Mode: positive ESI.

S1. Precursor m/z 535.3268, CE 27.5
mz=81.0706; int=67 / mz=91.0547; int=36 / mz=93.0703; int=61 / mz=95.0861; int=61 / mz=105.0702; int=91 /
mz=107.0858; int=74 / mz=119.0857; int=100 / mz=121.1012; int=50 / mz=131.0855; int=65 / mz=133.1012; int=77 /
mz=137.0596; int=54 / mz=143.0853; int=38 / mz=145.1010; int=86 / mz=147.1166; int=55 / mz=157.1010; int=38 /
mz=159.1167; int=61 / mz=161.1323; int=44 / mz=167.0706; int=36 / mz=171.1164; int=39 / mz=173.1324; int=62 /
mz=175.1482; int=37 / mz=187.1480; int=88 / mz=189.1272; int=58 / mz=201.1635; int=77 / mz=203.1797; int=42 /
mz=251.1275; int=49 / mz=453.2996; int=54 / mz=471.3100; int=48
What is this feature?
Ion formula probably C30H47O8+. Likely class: Prenol lipids. Confidence 0.86.
Fragment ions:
471.3100 C29H43O5+ loss of CH2O2 + H2O
453.2996 C29H41O4+ loss of CH6O4
251.1275 C14H19O4+
203.1797 C15H23+
201.1635 C15H21+
189.1272 C13H17O+
187.1480 C14H19+
175.1482 C13H19+
173.1324 C13H17+
171.1164 C13H15+
167.0706 C9H11O3+
161.1323 C12H17+
159.1167 C12H15+
157.1010 C12H13+
147.1166 C11H15+
145.1010 C11H13+
143.0853 C11H11+
137.0596 C8H9O2+
133.1012 C10H13+
131.0855 C10H11+
121.1012 C9H13+
119.0857 C9H11+
107.0858 C8H11+
105.0702 C8H9+
95.0861 C7H11+
93.0703 C7H9+
91.0547 C7H7+
81.0706 C6H9+

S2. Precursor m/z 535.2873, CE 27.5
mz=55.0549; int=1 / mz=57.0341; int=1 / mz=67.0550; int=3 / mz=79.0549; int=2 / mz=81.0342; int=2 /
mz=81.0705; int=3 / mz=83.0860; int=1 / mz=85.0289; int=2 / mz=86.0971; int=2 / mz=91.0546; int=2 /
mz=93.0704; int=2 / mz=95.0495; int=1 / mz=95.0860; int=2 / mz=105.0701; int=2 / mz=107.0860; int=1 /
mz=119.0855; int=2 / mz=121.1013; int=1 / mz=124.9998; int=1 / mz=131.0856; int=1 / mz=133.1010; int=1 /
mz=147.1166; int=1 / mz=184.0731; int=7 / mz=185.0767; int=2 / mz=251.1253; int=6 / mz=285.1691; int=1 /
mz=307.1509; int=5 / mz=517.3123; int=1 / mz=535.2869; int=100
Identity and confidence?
Small ions: 147.1166 C11H15+, 133.1010 C10H13+, 131.0856 C10H11+, 121.1013 C9H13+, 119.0855 C9H11+, 107.0860 C8H11+, 105.0701 C8H9+, 95.0860 C7H11+, 95.0495 C6H7O+, 93.0704 C7H9+, 91.0546 C7H7+, 86.0971 C5H12N+, 85.0289 C4H5O2+, 83.0860 C6H11+, 81.0705 C6H9+.

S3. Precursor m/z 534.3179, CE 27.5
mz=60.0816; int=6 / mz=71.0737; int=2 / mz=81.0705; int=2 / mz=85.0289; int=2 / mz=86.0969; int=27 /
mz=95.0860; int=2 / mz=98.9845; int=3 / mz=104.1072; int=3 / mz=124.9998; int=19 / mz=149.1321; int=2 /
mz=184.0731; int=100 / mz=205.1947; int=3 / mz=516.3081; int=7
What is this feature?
Probably PC 18:2, C26H48NO8P, as [M+H]+. Confidence 0.72.
Fragment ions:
516.3081 C26H47NO7P+ loss of H2O
184.0731 C5H15NO4P+
124.9998 C2H6O4P+
86.0969 C5H12N+
60.0816 C3H10N+

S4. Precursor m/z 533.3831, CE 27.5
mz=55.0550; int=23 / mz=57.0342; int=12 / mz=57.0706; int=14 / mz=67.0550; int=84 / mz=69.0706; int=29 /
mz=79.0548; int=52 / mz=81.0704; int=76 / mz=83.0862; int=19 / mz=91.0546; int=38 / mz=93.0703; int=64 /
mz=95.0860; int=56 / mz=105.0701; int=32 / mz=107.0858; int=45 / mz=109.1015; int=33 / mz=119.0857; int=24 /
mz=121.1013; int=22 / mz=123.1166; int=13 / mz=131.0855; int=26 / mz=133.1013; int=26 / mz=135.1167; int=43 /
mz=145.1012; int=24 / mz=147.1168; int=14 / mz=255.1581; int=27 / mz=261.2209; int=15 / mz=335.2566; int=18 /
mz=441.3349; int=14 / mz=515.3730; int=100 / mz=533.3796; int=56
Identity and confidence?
Losses from the precursor: H2O to 515.3730. Small ions: 147.1168 C11H15+, 145.1012 C11H13+, 135.1167 C10H15+, 133.1013 C10H13+, 131.0855 C10H11+, 123.1166 C9H15+, 121.1013 C9H13+, 119.0857 C9H11+, 109.1015 C8H13+, 107.0858 C8H11+, 105.0701 C8H9+, 95.0860 C7H11+, 93.0703 C7H9+, 91.0546 C7H7+, 83.0862 C6H11+, 81.0704 C6H9+, 79.0548 C6H7+.

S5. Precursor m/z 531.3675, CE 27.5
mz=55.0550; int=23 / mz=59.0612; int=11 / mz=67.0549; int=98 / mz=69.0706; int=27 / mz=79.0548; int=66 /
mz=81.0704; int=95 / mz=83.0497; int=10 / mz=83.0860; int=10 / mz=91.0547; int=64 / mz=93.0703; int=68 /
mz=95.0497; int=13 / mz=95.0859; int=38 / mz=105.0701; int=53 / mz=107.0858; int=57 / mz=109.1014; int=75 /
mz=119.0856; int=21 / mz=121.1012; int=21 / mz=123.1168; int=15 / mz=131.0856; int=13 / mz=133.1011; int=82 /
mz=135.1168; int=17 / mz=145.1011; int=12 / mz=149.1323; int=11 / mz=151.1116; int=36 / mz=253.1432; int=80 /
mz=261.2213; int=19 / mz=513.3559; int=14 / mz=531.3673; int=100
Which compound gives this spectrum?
C32H51O6+; most likely C32H50O6 as [M+H]+. No structure assigned. Confidence 0.76.
Fragment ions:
531.3673 C32H51O6+ (precursor)
261.2213 C18H29O+
253.1432 C14H21O4+
151.1116 C10H15O+
149.1323 C11H17+
145.1011 C11H13+
135.1168 C10H15+
133.1011 C10H13+
131.0856 C10H11+
123.1168 C9H15+
121.1012 C9H13+
119.0856 C9H11+
109.1014 C8H13+
107.0858 C8H11+
105.0701 C8H9+
95.0859 C7H11+
95.0497 C6H7O+
93.0703 C7H9+
91.0547 C7H7+
83.0860 C6H11+
83.0497 C5H7O+
81.0704 C6H9+
79.0548 C6H7+
69.0706 C5H9+
67.0549 C5H7+
55.0550 C4H7+

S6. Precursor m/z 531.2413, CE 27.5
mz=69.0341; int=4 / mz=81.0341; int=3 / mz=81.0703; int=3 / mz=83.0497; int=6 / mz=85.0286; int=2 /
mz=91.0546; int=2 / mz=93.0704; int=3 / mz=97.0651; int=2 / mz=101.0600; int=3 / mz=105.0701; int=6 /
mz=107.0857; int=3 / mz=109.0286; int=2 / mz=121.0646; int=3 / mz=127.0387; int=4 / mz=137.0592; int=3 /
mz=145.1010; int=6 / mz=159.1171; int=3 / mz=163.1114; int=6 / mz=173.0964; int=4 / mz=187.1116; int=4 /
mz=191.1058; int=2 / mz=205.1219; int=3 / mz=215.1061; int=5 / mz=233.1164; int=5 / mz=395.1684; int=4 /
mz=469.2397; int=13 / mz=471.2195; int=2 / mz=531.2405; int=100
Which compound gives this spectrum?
Small ions: 159.1171 C12H15+, 145.1010 C11H13+, 127.0387 C6H7O3+, 121.0646 C8H9O+, 109.0286 C6H5O2+, 107.0857 C8H11+, 105.0701 C8H9+, 101.0600 C5H9O2+, 97.0651 C6H9O+, 93.0704 C7H9+, 91.0546 C7H7+, 85.0286 C4H5O2+, 83.0497 C5H7O+, 81.0703 C6H9+, 81.0341 C5H5O+, 69.0341 C4H5O+.

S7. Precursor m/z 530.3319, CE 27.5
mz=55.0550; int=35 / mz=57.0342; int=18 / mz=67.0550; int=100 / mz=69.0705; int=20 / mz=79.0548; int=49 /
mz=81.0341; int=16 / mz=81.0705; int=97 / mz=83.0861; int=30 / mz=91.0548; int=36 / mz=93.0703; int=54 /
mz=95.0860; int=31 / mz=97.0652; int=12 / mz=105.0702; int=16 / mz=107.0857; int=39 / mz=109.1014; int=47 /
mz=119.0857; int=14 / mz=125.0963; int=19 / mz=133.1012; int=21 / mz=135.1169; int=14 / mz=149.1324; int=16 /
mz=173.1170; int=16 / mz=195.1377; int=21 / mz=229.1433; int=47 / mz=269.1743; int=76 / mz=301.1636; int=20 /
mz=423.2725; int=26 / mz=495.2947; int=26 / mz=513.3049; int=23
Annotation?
C27H48NO9+; most likely C27H44O9 as [M+NH4]+. No structure assigned. Confidence 0.81.
Fragment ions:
513.3049 C27H45O9+ loss of NH3
495.2947 C27H43O8+ loss of H2O + NH3
269.1743 C15H25O4+
229.1433 C12H21O4+
195.1377 C12H19O2+
173.1170 C9H17O3+
149.1324 C11H17+
135.1169 C10H15+
133.1012 C10H13+
125.0963 C8H13O+
119.0857 C9H11+
109.1014 C8H13+
107.0857 C8H11+
105.0702 C8H9+
97.0652 C6H9O+
95.0860 C7H11+
93.0703 C7H9+
91.0548 C7H7+
83.0861 C6H11+
81.0705 C6H9+
81.0341 C5H5O+
79.0548 C6H7+
69.0705 C5H9+
67.0550 C5H7+
57.0342 C3H5O+
55.0550 C4H7+

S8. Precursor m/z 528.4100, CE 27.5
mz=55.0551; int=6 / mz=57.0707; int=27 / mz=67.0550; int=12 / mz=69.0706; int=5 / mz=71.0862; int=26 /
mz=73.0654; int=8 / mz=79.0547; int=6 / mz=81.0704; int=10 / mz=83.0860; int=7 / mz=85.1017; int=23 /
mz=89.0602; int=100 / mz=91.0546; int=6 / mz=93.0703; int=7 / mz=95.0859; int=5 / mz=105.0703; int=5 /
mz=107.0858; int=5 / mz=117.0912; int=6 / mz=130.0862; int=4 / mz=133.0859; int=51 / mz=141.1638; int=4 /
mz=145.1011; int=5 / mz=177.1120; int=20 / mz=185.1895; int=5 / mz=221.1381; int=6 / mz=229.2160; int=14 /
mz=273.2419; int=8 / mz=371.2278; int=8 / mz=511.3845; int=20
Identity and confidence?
[M+NH4]+ of C26H54O9; a weak lead is CCCCCCCCCCOCCOCCOCCOCCOCCOCCOCCOCCO or something close to it. Likely class: Organooxygen compounds. Confidence 0.69.
Structure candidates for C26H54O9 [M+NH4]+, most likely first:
CCCCCCCCCCOCCOCCOCCOCCOCCOCCOCCOCCO, p=0.69
none of these, p=0.31
Fragment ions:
511.3845 C26H55O9+ loss of NH3
371.2278 C16H35O9+ loss of C10H23N
273.2419 C16H33O3+
229.2160 C14H29O2+
221.1381 C10H21O5+
185.1895 C12H25O+
177.1120 C8H17O4+
145.1011 C11H13+
141.1638 C10H21+
133.0859 C6H13O3+
117.0912 C6H13O2+
107.0858 C8H11+
105.0703 C8H9+
95.0859 C7H11+
93.0703 C7H9+
91.0546 C7H7+
89.0602 C4H9O2+
85.1017 C6H13+
83.0860 C6H11+
81.0704 C6H9+
79.0547 C6H7+
73.0654 C4H9O+
71.0862 C5H11+
69.0706 C5H9+
67.0550 C5H7+
57.0707 C4H9+
55.0551 C4H7+

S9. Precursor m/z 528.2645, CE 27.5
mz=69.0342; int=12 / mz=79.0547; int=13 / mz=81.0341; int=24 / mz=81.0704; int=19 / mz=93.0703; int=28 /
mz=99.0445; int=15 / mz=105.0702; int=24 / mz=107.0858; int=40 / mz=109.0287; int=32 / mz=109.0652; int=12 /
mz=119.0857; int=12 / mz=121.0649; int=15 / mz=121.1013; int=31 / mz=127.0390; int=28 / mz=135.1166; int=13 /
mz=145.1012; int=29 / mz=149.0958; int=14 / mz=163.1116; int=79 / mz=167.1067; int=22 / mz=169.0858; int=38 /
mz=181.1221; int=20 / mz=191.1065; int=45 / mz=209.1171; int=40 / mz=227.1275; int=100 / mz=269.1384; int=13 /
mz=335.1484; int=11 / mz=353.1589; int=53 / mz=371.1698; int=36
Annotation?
Small ions: 163.1116 C11H15O+, 149.0958 C10H13O+, 145.1012 C11H13+, 135.1166 C10H15+, 127.0390 C6H7O3+, 121.1013 C9H13+, 121.0649 C8H9O+, 119.0857 C9H11+, 109.0652 C7H9O+, 109.0287 C6H5O2+, 107.0858 C8H11+, 105.0702 C8H9+, 99.0445 C5H7O2+, 93.0703 C7H9+, 81.0704 C6H9+, 81.0341 C5H5O+, 79.0547 C6H7+.

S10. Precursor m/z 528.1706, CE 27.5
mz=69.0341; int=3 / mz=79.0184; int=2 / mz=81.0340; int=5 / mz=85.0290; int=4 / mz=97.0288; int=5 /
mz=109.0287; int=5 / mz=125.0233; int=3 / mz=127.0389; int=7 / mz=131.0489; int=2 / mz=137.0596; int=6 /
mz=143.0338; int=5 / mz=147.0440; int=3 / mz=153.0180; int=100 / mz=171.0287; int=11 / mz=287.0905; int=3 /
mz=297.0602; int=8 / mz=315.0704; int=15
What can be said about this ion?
[M+NH4]+ of C23H26O13; a weak lead is COc1cc(C2OC3C(OC2CO)OC(COC(=O)c2cc(O)c(O)c(O)c2)C(O)C3O)ccc1O or something close to it. Confidence 0.50.
Structure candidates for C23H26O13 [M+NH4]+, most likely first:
COc1cc(C2OC3C(OC2CO)OC(COC(=O)c2cc(O)c(O)c(O)c2)C(O)C3O)ccc1O, p=0.08
COc1cc(C2OC3C(OC2COC(=O)c2cc(O)c(O)c(O)c2)OC(CO)C(O)C3O)ccc1O, p=0.03
none of these, p=0.89
Fragment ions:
315.0704 C13H15O9+
297.0602 C13H13O8+
171.0287 C7H7O5+
153.0180 C7H5O4+
143.0338 C6H7O4+
137.0596 C8H9O2+
127.0389 C6H7O3+
109.0287 C6H5O2+
97.0288 C5H5O2+
81.0340 C5H5O+

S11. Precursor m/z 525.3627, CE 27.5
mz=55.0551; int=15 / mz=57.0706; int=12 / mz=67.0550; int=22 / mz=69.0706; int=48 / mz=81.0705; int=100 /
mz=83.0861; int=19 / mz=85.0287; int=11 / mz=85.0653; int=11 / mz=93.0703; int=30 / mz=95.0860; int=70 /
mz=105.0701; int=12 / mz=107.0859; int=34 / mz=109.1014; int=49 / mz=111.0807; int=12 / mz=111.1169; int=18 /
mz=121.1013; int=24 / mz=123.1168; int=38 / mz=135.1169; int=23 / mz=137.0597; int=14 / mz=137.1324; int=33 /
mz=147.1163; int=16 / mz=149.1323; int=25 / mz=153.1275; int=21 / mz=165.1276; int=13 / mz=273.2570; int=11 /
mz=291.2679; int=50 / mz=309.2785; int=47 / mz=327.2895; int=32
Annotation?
Small ions: 165.1276 C11H17O+, 153.1275 C10H17O+, 149.1323 C11H17+, 137.1324 C10H17+, 135.1169 C10H15+, 123.1168 C9H15+, 121.1013 C9H13+, 111.1169 C8H15+, 111.0807 C7H11O+, 109.1014 C8H13+, 107.0859 C8H11+, 105.0701 C8H9+, 95.0860 C7H11+, 93.0703 C7H9+, 85.0653 C5H9O+, 85.0287 C4H5O2+, 83.0861 C6H11+, 81.0705 C6H9+.

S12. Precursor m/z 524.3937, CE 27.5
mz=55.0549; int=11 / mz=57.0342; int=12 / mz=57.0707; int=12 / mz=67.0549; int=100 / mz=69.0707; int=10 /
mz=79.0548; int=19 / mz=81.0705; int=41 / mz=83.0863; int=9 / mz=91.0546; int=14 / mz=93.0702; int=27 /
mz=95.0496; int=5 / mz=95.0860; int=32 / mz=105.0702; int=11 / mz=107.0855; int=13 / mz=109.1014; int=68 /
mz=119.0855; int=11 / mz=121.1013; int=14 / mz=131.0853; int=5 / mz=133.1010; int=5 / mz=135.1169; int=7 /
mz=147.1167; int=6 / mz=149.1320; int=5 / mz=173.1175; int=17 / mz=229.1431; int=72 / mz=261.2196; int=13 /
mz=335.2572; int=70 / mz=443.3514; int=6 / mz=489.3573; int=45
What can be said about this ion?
Ion formula probably C30H54NO6+.
Fragment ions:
489.3573 C30H49O5+ loss of H2O + NH3
443.3514 C29H47O3+ loss of CH7NO3
229.1431 C12H21O4+
173.1175 C9H17O3+
149.1320 C11H17+
147.1167 C11H15+
135.1169 C10H15+
133.1010 C10H13+
131.0853 C10H11+
121.1013 C9H13+
119.0855 C9H11+
109.1014 C8H13+
107.0855 C8H11+
105.0702 C8H9+
95.0860 C7H11+
95.0496 C6H7O+
93.0702 C7H9+
91.0546 C7H7+
83.0863 C6H11+
81.0705 C6H9+
79.0548 C6H7+
69.0707 C5H9+
67.0549 C5H7+
57.0707 C4H9+
57.0342 C3H5O+
55.0549 C4H7+

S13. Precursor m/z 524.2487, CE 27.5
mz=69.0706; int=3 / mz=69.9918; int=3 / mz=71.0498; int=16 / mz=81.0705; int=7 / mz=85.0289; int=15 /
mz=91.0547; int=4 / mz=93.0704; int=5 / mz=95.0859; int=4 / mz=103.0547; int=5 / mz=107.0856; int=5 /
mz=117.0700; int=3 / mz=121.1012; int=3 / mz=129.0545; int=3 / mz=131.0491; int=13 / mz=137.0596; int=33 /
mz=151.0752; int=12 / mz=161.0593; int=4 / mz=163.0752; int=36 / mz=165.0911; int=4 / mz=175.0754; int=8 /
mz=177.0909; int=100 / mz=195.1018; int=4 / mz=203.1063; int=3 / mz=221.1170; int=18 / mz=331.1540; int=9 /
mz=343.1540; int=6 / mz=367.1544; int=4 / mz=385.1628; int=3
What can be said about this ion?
Likely Icariside E4, COc1cc(C2Oc3c(OC)cc(CCCO)cc3C2CO)ccc1OC1OC(C)C(O)C(O)C1O or a close isomer (C26H34O10, [M+NH4]+). Confidence 0.78.
Structure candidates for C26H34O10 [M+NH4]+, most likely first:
Icariside E4, COc1cc(C2Oc3c(OC)cc(CCCO)cc3C2CO)ccc1OC1OC(C)C(O)C(O)C1O, p=0.24
Dihydrodehydrodiconiferyl alcohol 9-O-, COc1cc(C2Oc3c(OC)cc(CCCO)cc3C2COC2OC(C)C(O)C(O)C2O)ccc1O, p=0.10
COc1ccc(C2Oc3c(OC)cc(CCCO)cc3C2COC2OC(C)C(O)C(O)C2O)cc1O, p=0.07
none of these, p=0.59
Fragment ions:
343.1540 C20H23O5+ loss of C6H15NO5
331.1540 C19H23O5+ loss of C7H15NO5
221.1170 C13H17O3+
195.1018 C11H15O3+
177.0909 C11H13O2+
175.0754 C11H11O2+
163.0752 C10H11O2+
151.0752 C9H11O2+
137.0596 C8H9O2+
131.0491 C9H7O+
107.0856 C8H11+
103.0547 C8H7+
95.0859 C7H11+
93.0704 C7H9+
85.0289 C4H5O2+
81.0705 C6H9+
71.0498 C4H7O+

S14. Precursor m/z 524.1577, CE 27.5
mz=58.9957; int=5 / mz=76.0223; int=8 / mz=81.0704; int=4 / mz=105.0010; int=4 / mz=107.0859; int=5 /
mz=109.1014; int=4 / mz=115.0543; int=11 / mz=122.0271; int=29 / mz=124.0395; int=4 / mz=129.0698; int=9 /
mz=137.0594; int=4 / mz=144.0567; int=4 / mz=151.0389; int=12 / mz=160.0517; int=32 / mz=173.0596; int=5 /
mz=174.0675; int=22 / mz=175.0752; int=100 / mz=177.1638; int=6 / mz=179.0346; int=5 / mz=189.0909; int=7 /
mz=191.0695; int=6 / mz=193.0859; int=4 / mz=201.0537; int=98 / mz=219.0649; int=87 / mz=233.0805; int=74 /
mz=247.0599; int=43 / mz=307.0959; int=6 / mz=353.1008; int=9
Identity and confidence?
Small ions: 129.0698 C10H9+, 115.0543 C9H7+, 107.0859 C8H11+.

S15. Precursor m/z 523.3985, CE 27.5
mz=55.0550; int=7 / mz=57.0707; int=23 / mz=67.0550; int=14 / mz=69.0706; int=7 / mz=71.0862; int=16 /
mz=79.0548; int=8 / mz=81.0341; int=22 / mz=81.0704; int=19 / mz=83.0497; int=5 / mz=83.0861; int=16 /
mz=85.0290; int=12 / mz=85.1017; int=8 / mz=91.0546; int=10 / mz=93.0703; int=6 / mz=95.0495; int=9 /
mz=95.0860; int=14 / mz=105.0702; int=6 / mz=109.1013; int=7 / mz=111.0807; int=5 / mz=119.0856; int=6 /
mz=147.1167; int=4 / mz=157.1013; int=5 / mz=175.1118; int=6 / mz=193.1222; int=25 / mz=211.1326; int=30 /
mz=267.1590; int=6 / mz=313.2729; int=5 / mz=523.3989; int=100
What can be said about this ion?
Ion formula probably C31H55O6+. Confidence 0.81.
Fragment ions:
523.3989 C31H55O6+ (precursor)
267.1590 C15H23O4+
211.1326 C12H19O3+
193.1222 C12H17O2+
175.1118 C12H15O+
157.1013 C12H13+
147.1167 C11H15+
119.0856 C9H11+
111.0807 C7H11O+
109.1013 C8H13+
105.0702 C8H9+
95.0860 C7H11+
95.0495 C6H7O+
93.0703 C7H9+
91.0546 C7H7+
85.1017 C6H13+
85.0290 C4H5O2+
83.0861 C6H11+
83.0497 C5H7O+
81.0704 C6H9+
81.0341 C5H5O+
79.0548 C6H7+
71.0862 C5H11+
69.0706 C5H9+
67.0550 C5H7+
57.0707 C4H9+
55.0550 C4H7+

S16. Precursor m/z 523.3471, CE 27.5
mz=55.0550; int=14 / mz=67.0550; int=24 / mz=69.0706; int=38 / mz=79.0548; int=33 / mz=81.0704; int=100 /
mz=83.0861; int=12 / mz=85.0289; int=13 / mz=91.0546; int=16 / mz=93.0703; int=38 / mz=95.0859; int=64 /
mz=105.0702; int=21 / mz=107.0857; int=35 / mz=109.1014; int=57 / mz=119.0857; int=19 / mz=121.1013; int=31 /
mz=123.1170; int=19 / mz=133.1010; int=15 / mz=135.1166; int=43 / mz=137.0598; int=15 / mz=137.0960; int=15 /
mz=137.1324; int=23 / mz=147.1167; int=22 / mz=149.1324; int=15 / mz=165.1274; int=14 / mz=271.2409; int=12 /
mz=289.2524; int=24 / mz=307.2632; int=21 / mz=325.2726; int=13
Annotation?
Ranked ion formulas (unconfirmed): C26H51O10+ 0.67. The first would be C26H50O10 as [M+H]+. Under C26H51O10+: peaks explained: 165.1274 C11H17O+, 149.1324 C11H17+, 147.1167 C11H15+, 137.1324 C10H17+, 137.0960 C9H13O+, 137.0598 C8H9O2+, 135.1166 C10H15+, 133.1010 C10H13+, 123.1170 C9H15+, 121.1013 C9H13+, 119.0857 C9H11+, 109.1014 C8H13+, 107.0857 C8H11+, 105.0702 C8H9+, 95.0859 C7H11+, 93.0703 C7H9+, 91.0546 C7H7+, 85.0289 C4H5O2+, 83.0861 C6H11+, 81.0704 C6H9+, 79.0548 C6H7+, 69.0706 C5H9+, 67.0550 C5H7+, 55.0550 C4H7+.

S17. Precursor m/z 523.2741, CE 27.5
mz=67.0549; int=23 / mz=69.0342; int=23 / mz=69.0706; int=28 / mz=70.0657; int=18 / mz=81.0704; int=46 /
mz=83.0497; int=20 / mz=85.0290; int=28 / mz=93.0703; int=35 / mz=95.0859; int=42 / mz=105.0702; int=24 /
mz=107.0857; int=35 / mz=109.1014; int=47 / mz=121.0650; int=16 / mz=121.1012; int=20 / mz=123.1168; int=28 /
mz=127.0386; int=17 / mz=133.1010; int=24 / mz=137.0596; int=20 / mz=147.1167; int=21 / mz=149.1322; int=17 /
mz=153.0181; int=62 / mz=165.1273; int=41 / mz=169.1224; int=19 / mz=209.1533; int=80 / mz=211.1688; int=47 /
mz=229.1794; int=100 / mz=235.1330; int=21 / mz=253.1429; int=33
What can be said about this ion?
Small ions: 169.1224 C10H17O2+, 165.1273 C11H17O+, 149.1322 C11H17+, 147.1167 C11H15+, 133.1010 C10H13+, 127.0386 C6H7O3+, 123.1168 C9H15+, 121.1012 C9H13+, 121.0650 C8H9O+, 109.1014 C8H13+, 107.0857 C8H11+, 105.0702 C8H9+, 95.0859 C7H11+, 93.0703 C7H9+, 85.0290 C4H5O2+, 83.0497 C5H7O+, 81.0704 C6H9+, 70.0657 C4H8N+.

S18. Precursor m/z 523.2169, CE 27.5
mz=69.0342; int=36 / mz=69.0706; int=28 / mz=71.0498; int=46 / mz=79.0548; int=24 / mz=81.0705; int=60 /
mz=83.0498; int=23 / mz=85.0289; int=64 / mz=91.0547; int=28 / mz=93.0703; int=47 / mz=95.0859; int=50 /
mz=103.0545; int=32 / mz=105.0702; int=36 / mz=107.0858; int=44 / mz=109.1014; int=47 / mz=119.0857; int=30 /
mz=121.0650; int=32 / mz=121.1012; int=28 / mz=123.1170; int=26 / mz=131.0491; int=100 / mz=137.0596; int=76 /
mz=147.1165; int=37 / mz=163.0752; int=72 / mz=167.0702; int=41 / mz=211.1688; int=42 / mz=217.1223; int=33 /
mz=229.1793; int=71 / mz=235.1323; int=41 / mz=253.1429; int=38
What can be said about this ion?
Ion formula probably C26H35O11+. Confidence 0.86.
Fragment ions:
253.1429 C14H21O4+
235.1323 C14H19O3+
229.1793 C13H25O3+
217.1223 C14H17O2+
211.1688 C13H23O2+
167.0702 C9H11O3+
163.0752 C10H11O2+
147.1165 C11H15+
137.0596 C8H9O2+
131.0491 C9H7O+
123.1170 C9H15+
121.1012 C9H13+
121.0650 C8H9O+
119.0857 C9H11+
109.1014 C8H13+
107.0858 C8H11+
105.0702 C8H9+
103.0545 C8H7+
95.0859 C7H11+
93.0703 C7H9+
91.0547 C7H7+
85.0289 C4H5O2+
83.0498 C5H7O+
81.0705 C6H9+
79.0548 C6H7+
71.0498 C4H7O+
69.0706 C5H9+
69.0342 C4H5O+

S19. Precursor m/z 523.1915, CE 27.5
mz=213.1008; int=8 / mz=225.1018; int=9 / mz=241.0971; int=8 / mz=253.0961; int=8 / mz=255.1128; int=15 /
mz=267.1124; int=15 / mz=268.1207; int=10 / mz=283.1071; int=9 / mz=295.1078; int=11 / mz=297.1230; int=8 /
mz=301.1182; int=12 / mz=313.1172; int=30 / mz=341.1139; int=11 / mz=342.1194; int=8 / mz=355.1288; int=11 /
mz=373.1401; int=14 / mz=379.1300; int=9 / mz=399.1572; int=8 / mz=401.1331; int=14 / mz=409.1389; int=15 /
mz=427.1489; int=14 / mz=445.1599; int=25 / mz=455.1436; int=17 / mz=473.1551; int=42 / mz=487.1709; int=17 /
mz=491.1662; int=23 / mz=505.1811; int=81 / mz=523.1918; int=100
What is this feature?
Losses from the precursor: H2O to 505.1811, CH4O to 491.1662, 2 H2O to 487.1709.

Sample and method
Study organism: Quercus aliena var. acutiserrata
Mass spectrometer: Q Exactive
Data set: Reference metabolome of Quercus aliena var. acutiserrata, several tissues, redundant spectra removed
